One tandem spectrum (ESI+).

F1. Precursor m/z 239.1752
strong (>30%): 109.0748 169.0967 [C8H13N2O2+ loss of C5H10] 179.1535 [C11H19N2+ loss of C2H4O2] 180.1016 [C10H14NO2+ loss of C3H9N] 239.1746 [C13H23N2O2+ precursor]
medium (5-30%): 123.0913 [C7H11N2+] 146.1000 151.0864 [C8H11N2O+ loss of C5H12O] 180.1606 181.1060
C13H23N2O2+; most likely C13H22N2O2 as [M+H]+. No structure assigned. Elutes at 0.8 min.

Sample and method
Source given for the study: food metagenome
Mass spectrometer: maXis
Sample: method: C18 reverse phase, positive ESI, maXis Impact HD; material: food
Title: GFOP - Food - Plate1-26;28
Tags: Food, Global FoodOmics, GFOP, Beverage
